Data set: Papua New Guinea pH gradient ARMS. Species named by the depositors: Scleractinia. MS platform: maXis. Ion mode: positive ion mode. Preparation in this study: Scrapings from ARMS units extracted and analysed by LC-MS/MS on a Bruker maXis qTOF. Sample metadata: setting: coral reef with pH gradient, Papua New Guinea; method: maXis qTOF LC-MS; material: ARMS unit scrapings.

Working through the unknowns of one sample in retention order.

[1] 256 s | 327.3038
strong (>30%): 250.254 [C17H32N+] 124.110 [C8H14N+]
medium (5-30%): 311.271 [C18H35N2O2+] 95.082 251.257 180.174 [C12H22N+] 243.217 182.192 [C12H24N+] 244.924 156.100 218.965 99.061 169.056 173.961 267.282 [C17H35N2+] 97.102 [C7H13+] 310.266 178.125
-> Tentative composition C19H39N2O2+. A better scan would help confirm this.

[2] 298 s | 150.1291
strong (>30%): 135.104 134.097 [C9H12N+]
medium (5-30%): 150.128 [C10H16N+ precursor] 120.079 [C8H10N+] 136.107
weak (<5%): 106.063 [C7H8N+] 122.017 104.049 120.047 107.075 118.069 133.087 134.823 121.091 93.071 136.986 94.063 119.072
-> Tentative composition C10H16N+. A better scan would help confirm this.

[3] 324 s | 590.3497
strong (>30%): 184.072 [C5H15NO4P+]
medium (5-30%): 488.194 287.927 173.081 [C8H13O4+] 350.004 379.160 587.270 290.948 321.166 354.235 [C16H37NO5P+] 375.206 383.177 351.070 461.218 336.152 [C14H27NO6P+] 588.262 392.880 425.145
-> Tentative composition C29H53NO9P+. A better scan would help confirm this.

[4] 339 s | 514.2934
strong (>30%): 455.218 [C21H37NaO7P+] 104.107 [C5H14NO+] 456.221
medium (5-30%): 411.193 146.983 [C4H4O4P+] 426.911 129.055 [C6H9O3+] 119.087 107.968 275.022 380.180 148.984 256.087 494.831 306.923 184.073 396.985 244.047
-> A weak lead: LPC 16:2, C24H46NO7P, [M+Na]+. A better scan would help confirm this.

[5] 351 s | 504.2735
strong (>30%): 461.230 [C20H39NaO8P+] 462.231
medium (5-30%): 184.073 445.226 [C20H39NaO7P+] 258.109 443.218 [C20H37NaO7P+] 381.263 173.076 155.075 335.132 477.221 166.063 161.075 502.324 249.220 437.733 147.086 172.101
-> Tentative composition C22H44NNaO8P+. A better scan would help confirm this.

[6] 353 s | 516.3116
strong (>30%): 457.236 [C23H38O7P+] 104.107 [C5H14NO+]
medium (5-30%): 146.981 184.074 459.247 [C23H40O7P+] 311.253 313.265 458.234 [C22H37NO7P+] 124.020 456.262 181.036 460.252 135.005 213.008 461.262 [C23H42O7P+] 516.311 [C26H47NO7P+ precursor] 147.115 [C11H15+] 276.194 [C17H26NO2+]
-> A weak lead: LPC 18:4, C26H46NO7P, [M+H]+. A better scan would help confirm this.

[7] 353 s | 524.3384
strong (>30%): 184.075 104.107 [C5H14NO+]
medium (5-30%): 524.339 [C25H51NO8P+ precursor] 467.261 155.008 506.355 166.062 [C5H13NO3P+] 139.015 [C3H8O4P+] 241.016 387.957 168.080 217.192 [C16H25+] 240.979 117.055 [C5H9O3+] 228.034 441.245 284.001 300.058
-> Tentative composition C25H51NO8P+. A better scan would help confirm this.

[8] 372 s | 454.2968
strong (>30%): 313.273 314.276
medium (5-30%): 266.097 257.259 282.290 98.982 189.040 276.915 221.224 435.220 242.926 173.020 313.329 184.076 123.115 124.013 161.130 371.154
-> Tentative composition C21H45NO7P+.
